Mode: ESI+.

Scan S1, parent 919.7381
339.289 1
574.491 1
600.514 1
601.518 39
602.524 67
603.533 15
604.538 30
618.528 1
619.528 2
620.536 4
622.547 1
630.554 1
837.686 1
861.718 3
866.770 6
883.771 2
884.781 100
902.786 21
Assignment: Composition C57H100NaO7+; not identified further. Likely class: Glycerolipids. This ion alone may not settle the call. (p = 0.97). Retention time: 9.5 min.

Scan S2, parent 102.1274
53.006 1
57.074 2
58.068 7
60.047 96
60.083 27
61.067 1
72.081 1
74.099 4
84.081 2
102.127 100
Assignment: Ion formula probably C6H16N+. Some main peaks are unassigned, so the spectrum may be mixed. Retention time: 9.8 min.

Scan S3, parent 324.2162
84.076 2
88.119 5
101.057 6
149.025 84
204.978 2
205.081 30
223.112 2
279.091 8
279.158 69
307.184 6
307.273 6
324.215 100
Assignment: Ion formula probably C18H30NO4+. A better scan would help confirm this. Retention time: 9.7 min.

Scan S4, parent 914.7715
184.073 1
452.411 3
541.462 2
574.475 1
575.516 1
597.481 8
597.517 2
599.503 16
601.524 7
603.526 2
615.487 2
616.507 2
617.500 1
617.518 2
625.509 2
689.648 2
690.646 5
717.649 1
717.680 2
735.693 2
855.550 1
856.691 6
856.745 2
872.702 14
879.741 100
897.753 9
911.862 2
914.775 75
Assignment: Ion formula probably C57H102NO7+. What was isolated is the M+2 isotope of that ion. Retention time: 9.1 min.

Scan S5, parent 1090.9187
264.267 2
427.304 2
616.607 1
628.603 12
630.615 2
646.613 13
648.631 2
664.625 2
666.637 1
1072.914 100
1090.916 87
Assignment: [M+H]+ of C66H123NO10; a weak lead is CCCCCCC=CCCCCCCCCCC(=O)OC1C(OCC(NC(=O)C(O)CCCCCCCCCCCCCCC=CCCCCCCCC)C(O)C=CCCCCCCCCCCC)OC(CO)C(O)C1O or something close to it. Likely class: Sphingolipids. (p = 0.53). Retention time: 9.8 min.
Ranked candidates for C66H123NO10 [M+H]+: CCCCCCC=CCCCCCCCCCC(=O)OC1C(OCC(NC(=O)C(O)CCCCCCCCCCCCC=CCCCCCCCC)C(O)C=CCCCCCCCCCCCCC)OC(CO)C(O)C1O, p=0.30; CCCCCCC=CCCCCCCCCCC(=O)OC1C(OCC(NC(=O)C(O)CCCCCCCCCCCCCCC=CCCCCCCCC)C(O)C=CCCCCCCCCCCC)OC(CO)C(O)C1O, p=0.05; something else, p=0.65
Peak formulas, by exact mass: 628.603 C42H78NO2+; 646.613 C42H80NO3+; 1072.914 C66H122NO9+ (loss of H2O); 1090.916 precursor

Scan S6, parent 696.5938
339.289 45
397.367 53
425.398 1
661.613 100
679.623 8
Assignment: Ion formula probably C45H78NO4+. A better scan would help confirm this. Retention time: 9.3 min.

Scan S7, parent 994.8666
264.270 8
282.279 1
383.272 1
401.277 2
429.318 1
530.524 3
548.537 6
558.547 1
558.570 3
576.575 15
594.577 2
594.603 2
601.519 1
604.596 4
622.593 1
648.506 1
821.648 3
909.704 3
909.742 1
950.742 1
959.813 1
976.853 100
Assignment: Likely formula C60H115NO9 ([M+H]+, ion C60H116NO9+). (p = 0.90). Retention time: 9.7 min.
Ranked candidates for C60H115NO9 [M+H]+: CCCCCCCCCCCCCC=CC(O)C(COC1OC(CO)C(O)C(O)C1OC(=O)CCCCCCCCCCCCCCC)NC(=O)CCCCCCCCCCCCCCCCCCC (in silico), p=0.17; CCCCCCCCCCCCCC=CC(O)C(COC1OC(COC(=O)CCCCCCCCCCCCCCC)C(O)C(O)C1O)NC(=O)CCCCCCCCCCCCCCCCCCC (in silico), p=0.04; something else, p=0.79
Peak formulas, by exact mass: 548.537 C36H70NO2+; 976.853 C60H114NO8+ (loss of H2O)

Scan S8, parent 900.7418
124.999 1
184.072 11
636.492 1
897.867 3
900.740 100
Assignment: Probably PC 44:1, C52H102NO8P, as [M+H]+. (p = 0.83). Retention time: 9.8 min.
Peak formulas, by exact mass: 124.999 C2H6O4P+; 184.072 C5H15NO4P+; 636.492 C34H71NO7P+; 900.740 precursor

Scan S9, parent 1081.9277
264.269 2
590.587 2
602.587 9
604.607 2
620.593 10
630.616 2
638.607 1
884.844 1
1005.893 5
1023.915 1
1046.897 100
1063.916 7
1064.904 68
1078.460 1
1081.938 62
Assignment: Likely formula C64H121NO10 ([M+NH4]+, ion C64H125N2O10+). (p = 0.97). Retention time: 9.9 min.
Ranked candidates for C64H121NO10 [M+NH4]+: CCCCCCCCCCCCCC=CC(O)C(COC1OC(CO)C(O)C(O)C1O)NC(=O)CCCCCCCCCC=CCCCCCCCCCCCCCCOC(=O)CCCCCCCCCCCCC, p=0.09; CCCCCCC=CCCCCCCCCCC(=O)OC1C(OCC(NC(=O)C(O)CCCCCCCCCCCCCCCCCCCC)C(O)C=CCCCCCCCCCCCCC)OC(CO)C(O)C1O, p=0.05; CCCCCCCCC=CCCCCCCCC(=O)OCCCCCCCCCCCCCCCCCCCCCCCCCC(=O)NC(COC1OC(CO)C(O)C(O)C1O)C(O)C=CCCCCCCCCC, p=0.04; CCCCCCCCC=CCCCCCCCC(=O)OCCCCCCCCCCCCCCCCCCCCCC(=O)NC(COC1OC(CO)C(O)C(O)C1O)C(O)C=CCCCCCCCCCCCCC (in silico), p=0.04; CCCCCCCCC=CCCCCCCCC(=O)OCCCCCCCCCCCCCCCCCCCCCCCC(=O)NC(COC1OC(CO)C(O)C(O)C1O)C(O)C=CCCCCCCCCCCC (in silico), p=0.03; something else, p=0.75
Peak formulas, by exact mass: 602.587 C40H76NO2+; 620.593 C40H78NO3+; 1046.897 C64H120NO9+ (loss of H2O + NH3); 1063.916 C64H123N2O9+ (loss of H2O); 1064.904 C64H122NO10+ (loss of NH3); 1081.938 precursor

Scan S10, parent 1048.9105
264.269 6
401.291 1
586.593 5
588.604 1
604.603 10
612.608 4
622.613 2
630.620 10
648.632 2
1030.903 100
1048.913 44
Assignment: Ion formula probably C64H122NO9+. Likely class: Sphingolipids. (p = 0.89). Retention time: 9.9 min.
Peak formulas, by exact mass: 264.269 C18H34N+; 586.593 C40H76NO+; 604.603 C40H78NO2+; 630.620 C42H80NO2+; 1030.903 C64H120NO8+ (loss of H2O); 1048.913 precursor

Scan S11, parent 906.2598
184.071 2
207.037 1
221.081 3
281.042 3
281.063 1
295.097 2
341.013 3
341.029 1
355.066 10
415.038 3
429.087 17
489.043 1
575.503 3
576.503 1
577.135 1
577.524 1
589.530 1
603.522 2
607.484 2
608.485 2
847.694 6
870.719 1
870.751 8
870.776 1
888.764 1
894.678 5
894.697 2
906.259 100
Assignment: Likely siloxane background ion. A better scan would help confirm this. (p = 0.93). Retention time: 9.4 min.

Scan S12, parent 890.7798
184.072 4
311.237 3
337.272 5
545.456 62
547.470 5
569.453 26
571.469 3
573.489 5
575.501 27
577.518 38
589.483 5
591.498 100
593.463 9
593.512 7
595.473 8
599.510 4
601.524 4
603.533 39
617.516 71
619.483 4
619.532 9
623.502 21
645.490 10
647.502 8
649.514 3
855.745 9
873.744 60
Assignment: Ion formula probably C55H104NO7+. Retention time: 9.6 min.
Peak formulas, by exact mass: 337.272 C21H37O3+; 545.456 C35H61O4+; 547.470 C35H63O4+; 573.489 C37H65O4+; 575.501 C37H67O4+; 577.518 C37H69O4+; 589.483 C37H65O5+; 591.498 C37H67O5+; 593.512 C37H69O5+; 603.533 C39H71O4+; 617.516 C39H69O5+; 855.745 C55H99O6+ (loss of H2O + NH3)

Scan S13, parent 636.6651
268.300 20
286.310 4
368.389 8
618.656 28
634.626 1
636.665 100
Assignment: [M+H]+ of C42H85NO2; a weak lead is N-[(2S,3R)-3-hydroxyoctadecan-2-yl]tetracosanamide, CCCCCCCCCCCCCCCCCCCCCCCC(=O)NC(C)C(O)CCCCCCCCCCCCCCC or something close to it. (p = 0.53). Retention time: 9.4 min.
Ranked candidates for C42H85NO2 [M+H]+: N-[(2S,3R)-3-hydroxyoctadecan-2-yl]tetracosanamide, CCCCCCCCCCCCCCCCCCCCCCCC(=O)NC(C)C(O)CCCCCCCCCCCCCCC, p=0.53; N-(1-hydroxyoctadecan-2-yl)tetracosanamide, CCCCCCCCCCCCCCCCCCCCCCCC(=O)NC(CO)CCCCCCCCCCCCCCCC, p=0.05; something else, p=0.42
Peak formulas, by exact mass: 268.300 C18H38N+; 286.310 C18H40NO+; 368.389 C24H50NO+; 618.656 C42H84NO+ (loss of H2O); 636.665 precursor

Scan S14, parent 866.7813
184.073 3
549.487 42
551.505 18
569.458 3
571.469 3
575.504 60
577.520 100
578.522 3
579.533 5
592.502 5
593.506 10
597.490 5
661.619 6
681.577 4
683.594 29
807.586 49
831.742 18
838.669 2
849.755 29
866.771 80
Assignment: Ion formula probably C53H104NO7+. Retention time: 9.5 min.
Peak formulas, by exact mass: 549.487 C35H65O4+; 551.505 C35H67O4+; 577.520 C37H69O4+; 579.533 C37H71O4+; 831.742 C53H99O6+ (loss of H2O + NH3); 849.755 C53H101O7+ (loss of NH3); 866.771 precursor

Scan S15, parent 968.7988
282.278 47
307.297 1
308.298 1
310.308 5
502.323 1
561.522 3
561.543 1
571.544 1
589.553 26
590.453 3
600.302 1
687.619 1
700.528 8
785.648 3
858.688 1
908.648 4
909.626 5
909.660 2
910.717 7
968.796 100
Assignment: [M+H]+ of C57H110NO8P; a weak lead is CCCCCCCCC=CCCCCCCCC(=O)OC(COC=CCCCCCCCCCCCCCCCC)COP(=O)(O)OCCNC(=O)CCCCCCCCCCCCCCC or something close to it. (p = 0.52). Retention time: 8.9 min.
Ranked candidates for C57H110NO8P [M+H]+: CCCCCCCCC=CCCCCCCCC(=O)OC(COC=CCCCCCCCCCCCCCCCC)COP(=O)(O)OCCNC(=O)CCCCCCCCCCCCCCC, p=0.52; something else, p=0.48
Peak formulas, by exact mass: 282.278 C18H36NO+; 310.308 C20H40NO+; 561.522 C37H69O3+; 589.553 C39H73O3+; 590.453 C32H65NO6P+; 700.528 C39H75NO7P+; 968.796 precursor

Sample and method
Organism: Mus musculus
This injection: strain: C57BL/6; material: sciatic nerve; time: 24 weeks of age; treatment: high-fat diet
Title: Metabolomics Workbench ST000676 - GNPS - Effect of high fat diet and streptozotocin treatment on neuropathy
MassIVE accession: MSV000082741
